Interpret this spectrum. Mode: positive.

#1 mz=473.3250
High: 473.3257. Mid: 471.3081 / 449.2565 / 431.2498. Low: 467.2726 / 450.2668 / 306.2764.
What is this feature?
Tentative composition C27H46NaO5+. This scan alone may not settle the call. Retention time: 365 s.

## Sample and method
Organism: Homo sapiens
Mass spectrometer: impact
Material: feces
Clinical group: ulcerative colitis
Treatment: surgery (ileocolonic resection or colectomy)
Dataset: SEED Grants - IBD Fecal
